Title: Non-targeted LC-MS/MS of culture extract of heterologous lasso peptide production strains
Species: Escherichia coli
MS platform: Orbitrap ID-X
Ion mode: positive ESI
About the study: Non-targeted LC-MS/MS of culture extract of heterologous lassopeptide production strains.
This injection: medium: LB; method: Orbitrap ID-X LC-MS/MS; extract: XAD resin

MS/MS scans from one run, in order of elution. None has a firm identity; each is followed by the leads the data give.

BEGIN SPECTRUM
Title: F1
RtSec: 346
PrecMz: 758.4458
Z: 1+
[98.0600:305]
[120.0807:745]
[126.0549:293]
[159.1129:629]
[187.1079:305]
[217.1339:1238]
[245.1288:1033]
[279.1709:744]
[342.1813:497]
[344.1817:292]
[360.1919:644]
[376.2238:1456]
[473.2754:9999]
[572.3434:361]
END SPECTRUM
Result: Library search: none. No confident formula. Small ions: 159.1129 C7H15N2O2+, 120.0807 C8H10N+.

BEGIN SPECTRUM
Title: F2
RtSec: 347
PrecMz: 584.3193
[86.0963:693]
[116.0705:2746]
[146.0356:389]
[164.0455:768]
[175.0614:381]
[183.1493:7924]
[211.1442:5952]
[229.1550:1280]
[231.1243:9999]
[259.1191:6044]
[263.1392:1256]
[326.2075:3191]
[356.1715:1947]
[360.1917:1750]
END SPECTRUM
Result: Tentative composition C29H42N7O6+. Confidence 0.67.
Peak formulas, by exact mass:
m/z 86.0963 C5H12N+
m/z 116.0705 C5H10NO2+
m/z 164.0455 C7H6N3O2+
m/z 183.1493 C10H19N2O+
m/z 211.1442 C11H19N2O2+
m/z 229.1550 C11H21N2O3+
m/z 231.1243 C12H15N4O+
m/z 259.1191 C13H15N4O2+
m/z 263.1392 C14H19N2O3+
m/z 356.1715 C18H22N5O3+

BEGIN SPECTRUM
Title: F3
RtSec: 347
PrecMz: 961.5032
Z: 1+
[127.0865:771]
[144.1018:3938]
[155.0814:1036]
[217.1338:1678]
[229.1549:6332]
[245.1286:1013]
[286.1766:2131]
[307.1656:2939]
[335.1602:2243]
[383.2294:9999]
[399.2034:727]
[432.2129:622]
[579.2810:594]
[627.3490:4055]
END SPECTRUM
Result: Ion C49H69N8O12+, likely [M+H]+ of C49H68N8O12; structure open. Likely class: Carboxylic acids and derivatives. Confidence 0.84.
Peak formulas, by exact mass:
m/z 127.0865 C6H11N2O+
m/z 144.1018 C7H14NO2+
m/z 155.0814 C7H11N2O2+
m/z 217.1338 C13H17N2O+
m/z 229.1549 C11H21N2O3+
m/z 245.1286 C14H17N2O2+

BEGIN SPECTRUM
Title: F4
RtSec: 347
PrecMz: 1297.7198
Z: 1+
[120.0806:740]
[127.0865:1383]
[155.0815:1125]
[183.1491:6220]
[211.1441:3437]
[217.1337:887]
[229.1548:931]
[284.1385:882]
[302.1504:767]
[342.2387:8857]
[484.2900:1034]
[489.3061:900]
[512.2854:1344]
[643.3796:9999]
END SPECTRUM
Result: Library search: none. No confident formula. Small ions: 155.0815 C7H11N2O2+, 127.0865 C6H11N2O+, 120.0806 C8H10N+.

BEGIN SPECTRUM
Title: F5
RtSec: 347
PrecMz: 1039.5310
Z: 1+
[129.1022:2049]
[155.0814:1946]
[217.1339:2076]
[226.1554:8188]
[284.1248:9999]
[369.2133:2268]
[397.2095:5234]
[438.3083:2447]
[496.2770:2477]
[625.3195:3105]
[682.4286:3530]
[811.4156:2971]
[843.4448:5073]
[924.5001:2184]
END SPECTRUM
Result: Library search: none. No confident formula. Small ions: 155.0814 C7H11N2O2+, 129.1022 C6H13N2O+.

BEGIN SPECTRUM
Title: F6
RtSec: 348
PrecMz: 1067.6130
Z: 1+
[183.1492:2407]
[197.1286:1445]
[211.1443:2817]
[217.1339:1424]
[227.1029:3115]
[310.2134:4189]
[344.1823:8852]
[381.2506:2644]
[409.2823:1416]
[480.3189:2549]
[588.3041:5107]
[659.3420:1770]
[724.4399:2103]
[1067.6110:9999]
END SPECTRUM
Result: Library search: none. No confident formula.

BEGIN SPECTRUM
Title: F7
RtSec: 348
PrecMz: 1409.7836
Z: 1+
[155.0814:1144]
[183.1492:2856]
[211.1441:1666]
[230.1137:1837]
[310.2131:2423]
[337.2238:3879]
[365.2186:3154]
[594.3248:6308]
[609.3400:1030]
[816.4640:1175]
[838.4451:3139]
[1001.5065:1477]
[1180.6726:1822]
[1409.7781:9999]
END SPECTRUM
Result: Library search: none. No confident formula. Small ions: 155.0814 C7H11N2O2+.

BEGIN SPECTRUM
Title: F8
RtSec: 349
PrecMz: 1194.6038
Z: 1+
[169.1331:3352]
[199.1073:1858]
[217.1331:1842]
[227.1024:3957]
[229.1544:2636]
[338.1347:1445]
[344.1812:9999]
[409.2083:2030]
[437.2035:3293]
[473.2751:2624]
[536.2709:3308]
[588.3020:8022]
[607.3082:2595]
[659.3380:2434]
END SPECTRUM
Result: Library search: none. No confident formula.

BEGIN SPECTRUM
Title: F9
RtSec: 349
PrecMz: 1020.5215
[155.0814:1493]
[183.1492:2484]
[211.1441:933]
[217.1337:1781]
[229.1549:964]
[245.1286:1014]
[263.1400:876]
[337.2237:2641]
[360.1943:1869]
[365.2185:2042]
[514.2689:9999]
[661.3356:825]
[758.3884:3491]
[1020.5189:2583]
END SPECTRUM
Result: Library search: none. No confident formula. Small ions: 155.0814 C7H11N2O2+.

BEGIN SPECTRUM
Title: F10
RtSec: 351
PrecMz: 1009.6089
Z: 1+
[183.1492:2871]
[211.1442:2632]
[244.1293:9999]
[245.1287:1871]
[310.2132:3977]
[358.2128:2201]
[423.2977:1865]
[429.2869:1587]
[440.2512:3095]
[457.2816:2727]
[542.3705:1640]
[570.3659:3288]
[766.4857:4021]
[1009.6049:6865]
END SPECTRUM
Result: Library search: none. No confident formula.

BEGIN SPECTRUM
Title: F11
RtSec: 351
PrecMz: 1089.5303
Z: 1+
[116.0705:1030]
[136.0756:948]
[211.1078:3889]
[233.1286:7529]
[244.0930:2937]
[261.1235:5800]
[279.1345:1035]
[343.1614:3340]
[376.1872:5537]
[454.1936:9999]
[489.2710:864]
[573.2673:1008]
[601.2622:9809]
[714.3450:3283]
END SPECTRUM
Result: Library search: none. No confident formula. Small ions: 136.0756 C8H10NO+, 116.0705 C5H10NO2+.

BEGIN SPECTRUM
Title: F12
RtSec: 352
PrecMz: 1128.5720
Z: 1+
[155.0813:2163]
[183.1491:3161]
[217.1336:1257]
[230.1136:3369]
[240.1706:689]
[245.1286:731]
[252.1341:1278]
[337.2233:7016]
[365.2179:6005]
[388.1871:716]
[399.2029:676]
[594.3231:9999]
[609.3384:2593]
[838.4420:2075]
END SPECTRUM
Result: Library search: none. No confident formula. Small ions: 155.0813 C7H11N2O2+.

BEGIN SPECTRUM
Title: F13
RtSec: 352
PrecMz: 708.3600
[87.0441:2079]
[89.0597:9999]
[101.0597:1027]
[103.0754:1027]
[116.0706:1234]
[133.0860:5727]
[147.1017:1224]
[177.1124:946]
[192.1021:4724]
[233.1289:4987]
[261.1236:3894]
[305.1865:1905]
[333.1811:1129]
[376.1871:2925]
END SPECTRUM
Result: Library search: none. No confident formula. Small ions: 147.1017 C7H15O3+, 133.0860 C6H13O3+, 116.0706 C5H10NO2+, 103.0754 C5H11O2+, 101.0597 C5H9O2+, 89.0597 C4H9O2+, 87.0441 C4H7O2+.

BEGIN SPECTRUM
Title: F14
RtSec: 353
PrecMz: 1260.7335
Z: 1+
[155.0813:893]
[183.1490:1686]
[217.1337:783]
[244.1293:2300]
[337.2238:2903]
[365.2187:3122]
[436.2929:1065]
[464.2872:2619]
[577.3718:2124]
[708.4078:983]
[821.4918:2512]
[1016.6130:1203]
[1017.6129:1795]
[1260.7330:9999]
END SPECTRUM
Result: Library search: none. No confident formula. Small ions: 155.0813 C7H11N2O2+.

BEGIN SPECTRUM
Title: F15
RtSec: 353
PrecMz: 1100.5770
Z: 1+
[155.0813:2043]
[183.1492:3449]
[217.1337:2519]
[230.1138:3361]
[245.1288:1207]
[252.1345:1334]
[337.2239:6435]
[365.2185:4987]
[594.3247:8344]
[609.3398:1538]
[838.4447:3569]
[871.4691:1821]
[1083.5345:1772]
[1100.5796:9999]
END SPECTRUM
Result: Composition C55H78N11O13+; not identified further. Likely class: Carboxylic acids and derivatives. Confidence 0.98.
Peak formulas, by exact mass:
m/z 155.0813 C7H11N2O2+
m/z 183.1492 C10H19N2O+
m/z 217.1337 C13H17N2O+
m/z 230.1138 C9H16N3O4+
m/z 245.1288 C14H17N2O2+
m/z 252.1345 C12H18N3O3+
m/z 337.2239 C17H29N4O3+
m/z 1100.5796 precursor

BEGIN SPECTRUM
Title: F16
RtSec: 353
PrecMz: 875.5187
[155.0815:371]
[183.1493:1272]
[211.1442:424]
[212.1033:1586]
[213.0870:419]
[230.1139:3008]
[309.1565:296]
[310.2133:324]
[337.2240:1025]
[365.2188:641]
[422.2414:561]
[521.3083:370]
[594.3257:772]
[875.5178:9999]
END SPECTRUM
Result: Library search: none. No confident formula. Small ions: 155.0815 C7H11N2O2+.

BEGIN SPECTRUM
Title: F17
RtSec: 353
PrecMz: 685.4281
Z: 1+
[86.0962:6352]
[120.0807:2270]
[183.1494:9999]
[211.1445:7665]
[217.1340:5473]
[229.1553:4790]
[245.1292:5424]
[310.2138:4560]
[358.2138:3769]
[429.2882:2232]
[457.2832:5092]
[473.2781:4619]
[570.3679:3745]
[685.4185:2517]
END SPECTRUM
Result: Tentative composition C36H57N6O7+. Confidence 0.57.
Peak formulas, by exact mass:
m/z 86.0962 C5H12N+
m/z 120.0807 C8H10N+
m/z 183.1494 C10H19N2O+
m/z 211.1445 C11H19N2O2+
m/z 217.1340 C13H17N2O+
m/z 229.1553 C11H21N2O3+
m/z 245.1292 C14H17N2O2+
m/z 457.2832 C27H39NO5+•
m/z 473.2781 C27H39NO6+•
Structure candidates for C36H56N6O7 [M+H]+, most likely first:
CCC(C)C(N)C(=O)N1CCCC1C(=O)NC(Cc1ccccc1)C(=O)N1CCCC1C(=O)NC(CC(C)C)C(=O)NC(C(=O)O)C(C)C (in silico): 0.10
CCC(C)C(NC(=O)C(NC(=O)C1CCCN1C(=O)C(Cc1ccccc1)NC(=O)C1CCCN1)C(C)CC)C(=O)NC(C(=O)O)C(C)C: 0.07
something else: 0.83

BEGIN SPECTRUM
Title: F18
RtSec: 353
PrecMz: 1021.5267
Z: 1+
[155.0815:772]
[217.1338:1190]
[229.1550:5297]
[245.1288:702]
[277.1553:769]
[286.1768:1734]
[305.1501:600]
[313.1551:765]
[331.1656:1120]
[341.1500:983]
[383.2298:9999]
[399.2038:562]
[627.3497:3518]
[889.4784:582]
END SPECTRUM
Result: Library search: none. No confident formula. Small ions: 155.0815 C7H11N2O2+.

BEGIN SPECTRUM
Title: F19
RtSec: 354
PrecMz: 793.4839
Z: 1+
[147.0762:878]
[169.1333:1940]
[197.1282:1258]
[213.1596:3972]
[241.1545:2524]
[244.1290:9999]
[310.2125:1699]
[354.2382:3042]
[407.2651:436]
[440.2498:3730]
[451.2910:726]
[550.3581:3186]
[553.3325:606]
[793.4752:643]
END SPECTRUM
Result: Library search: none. No confident formula. Small ions: 169.1333 C9H17N2O+, 147.0762 C5H11N2O3+.

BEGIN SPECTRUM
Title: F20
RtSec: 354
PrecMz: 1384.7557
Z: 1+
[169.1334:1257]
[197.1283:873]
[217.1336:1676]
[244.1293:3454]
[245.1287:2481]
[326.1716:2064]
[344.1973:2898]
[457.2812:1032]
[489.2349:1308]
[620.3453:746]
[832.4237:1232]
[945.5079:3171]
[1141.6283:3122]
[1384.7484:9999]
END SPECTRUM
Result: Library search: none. No confident formula. Small ions: 169.1334 C9H17N2O+.

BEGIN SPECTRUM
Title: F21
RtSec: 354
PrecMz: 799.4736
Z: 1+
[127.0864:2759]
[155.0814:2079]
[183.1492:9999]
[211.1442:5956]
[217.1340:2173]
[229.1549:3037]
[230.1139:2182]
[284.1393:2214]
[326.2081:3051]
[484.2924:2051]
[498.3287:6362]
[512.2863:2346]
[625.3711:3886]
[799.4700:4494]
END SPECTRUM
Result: Tentative composition C40H63N8O9+. Confidence 0.68.
Peak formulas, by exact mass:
m/z 127.0864 C6H11N2O+
m/z 155.0814 C7H11N2O2+
m/z 183.1492 C10H19N2O+
m/z 211.1442 C11H19N2O2+
m/z 217.1340 C13H17N2O+
m/z 229.1549 C11H21N2O3+
m/z 284.1393 C16H18N3O2+
m/z 498.3287 C24H44N5O6+
m/z 799.4700 precursor

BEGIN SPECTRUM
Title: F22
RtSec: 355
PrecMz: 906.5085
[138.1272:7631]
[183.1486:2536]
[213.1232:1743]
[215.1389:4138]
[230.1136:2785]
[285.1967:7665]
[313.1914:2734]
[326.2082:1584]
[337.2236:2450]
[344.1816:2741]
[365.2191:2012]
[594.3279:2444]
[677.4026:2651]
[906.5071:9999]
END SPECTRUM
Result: Tentative composition C46H68N9O10+. Confidence 0.56.
Peak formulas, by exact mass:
m/z 138.1272 C9H16N+
m/z 183.1486 C10H19N2O+
m/z 213.1232 C10H17N2O3+
m/z 215.1389 C10H19N2O3+
m/z 230.1136 C9H16N3O4+
m/z 285.1967 C18H25N2O+
m/z 313.1914 C19H25N2O2+
m/z 337.2236 C17H29N4O3+
m/z 906.5071 precursor

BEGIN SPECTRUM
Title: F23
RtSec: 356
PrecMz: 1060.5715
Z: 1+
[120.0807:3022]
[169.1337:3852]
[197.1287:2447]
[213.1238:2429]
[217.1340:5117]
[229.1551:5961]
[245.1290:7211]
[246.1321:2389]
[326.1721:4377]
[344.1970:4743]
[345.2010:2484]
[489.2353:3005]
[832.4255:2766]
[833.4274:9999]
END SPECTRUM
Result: [M+H]+ of C50H73N15O11; a weak lead is Bradykinin, N=C(N)NCCCC(N)C(=O)N1CCCC1C(=O)N1CCCC1C(=O)NCC(=O)NC(Cc1ccccc1)C(=O)NC(CO)C(=O)N1CCCC1C(=O)NC(Cc1ccccc1)C(=O)NC(CCCNC(=N)N)C(=O)O or something close to it. Confidence 0.62.
Peak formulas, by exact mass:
m/z 120.0807 C8H10N+
m/z 169.1337 C9H17N2O+
m/z 197.1287 C10H17N2O2+
m/z 213.1238 C10H17N2O3+
m/z 217.1340 C13H17N2O+
m/z 229.1551 C11H21N2O3+
m/z 245.1290 C14H17N2O2+
m/z 344.1970 C19H26N3O3+
m/z 345.2010 C16H29N2O6+
Structure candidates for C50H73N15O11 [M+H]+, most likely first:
Bradykinin, N=C(N)NCCCC(N)C(=O)N1CCCC1C(=O)N1CCCC1C(=O)NCC(=O)NC(Cc1ccccc1)C(=O)NC(CO)C(=O)N1CCCC1C(=O)NC(Cc1ccccc1)C(=O)NC(CCCNC(=N)N)C(=O)O: 0.62
something else: 0.38

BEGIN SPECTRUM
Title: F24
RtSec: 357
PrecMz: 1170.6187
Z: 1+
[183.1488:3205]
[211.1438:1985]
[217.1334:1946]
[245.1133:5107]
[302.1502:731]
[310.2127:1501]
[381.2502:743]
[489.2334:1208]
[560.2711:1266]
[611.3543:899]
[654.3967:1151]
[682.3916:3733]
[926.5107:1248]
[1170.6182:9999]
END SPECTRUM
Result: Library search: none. No confident formula.

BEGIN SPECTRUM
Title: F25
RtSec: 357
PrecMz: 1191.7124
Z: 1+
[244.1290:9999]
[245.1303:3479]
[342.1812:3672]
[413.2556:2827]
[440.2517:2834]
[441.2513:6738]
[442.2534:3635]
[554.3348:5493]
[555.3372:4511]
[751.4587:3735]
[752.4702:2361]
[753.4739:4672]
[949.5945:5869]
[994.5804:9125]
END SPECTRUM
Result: Ion C60H95N12O13+, likely [M+H]+ of C60H94N12O13; structure open. A better scan would help confirm this. Confidence 0.70.
Peak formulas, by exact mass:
m/z 244.1290 C10H18N3O4+
m/z 342.1812 C19H24N3O3+
m/z 413.2556 C23H33N4O3+

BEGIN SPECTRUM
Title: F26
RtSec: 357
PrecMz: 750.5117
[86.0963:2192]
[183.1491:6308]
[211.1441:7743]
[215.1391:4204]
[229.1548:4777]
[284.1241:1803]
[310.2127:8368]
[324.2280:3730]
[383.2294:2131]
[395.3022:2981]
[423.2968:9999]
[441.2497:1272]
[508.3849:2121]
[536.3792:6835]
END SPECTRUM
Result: Tentative composition C38H68N7O8+. Confidence 0.53.
Peak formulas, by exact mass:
m/z 86.0963 C5H12N+
m/z 183.1491 C10H19N2O+
m/z 211.1441 C11H19N2O2+
m/z 215.1391 C10H19N2O3+
m/z 229.1548 C11H21N2O3+
m/z 284.1241 C12H18N3O5+
m/z 310.2127 C16H28N3O3+
m/z 324.2280 C17H30N3O3+
m/z 383.2294 C18H31N4O5+
m/z 395.3022 C21H39N4O3+
m/z 441.2497 C23H37O8+
m/z 536.3792 C28H50N5O5+

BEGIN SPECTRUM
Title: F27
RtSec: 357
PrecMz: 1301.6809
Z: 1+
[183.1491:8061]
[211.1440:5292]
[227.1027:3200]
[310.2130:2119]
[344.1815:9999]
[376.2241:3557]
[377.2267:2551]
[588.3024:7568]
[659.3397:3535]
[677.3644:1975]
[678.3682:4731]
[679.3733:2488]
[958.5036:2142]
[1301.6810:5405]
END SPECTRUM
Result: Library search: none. No confident formula.

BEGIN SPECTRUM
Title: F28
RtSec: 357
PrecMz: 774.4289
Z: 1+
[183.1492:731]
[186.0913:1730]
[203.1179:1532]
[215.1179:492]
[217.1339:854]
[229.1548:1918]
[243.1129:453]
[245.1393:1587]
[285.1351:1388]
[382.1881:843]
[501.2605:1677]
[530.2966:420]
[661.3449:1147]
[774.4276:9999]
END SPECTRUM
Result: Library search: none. No confident formula.

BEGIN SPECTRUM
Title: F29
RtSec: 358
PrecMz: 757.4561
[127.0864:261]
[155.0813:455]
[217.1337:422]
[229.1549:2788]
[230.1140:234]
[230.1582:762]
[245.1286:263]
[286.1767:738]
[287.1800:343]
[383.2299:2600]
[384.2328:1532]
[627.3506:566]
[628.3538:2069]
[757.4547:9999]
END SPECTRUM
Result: Tentative composition C34H70NaO16+. Another ion of the same compound would help confirm this.
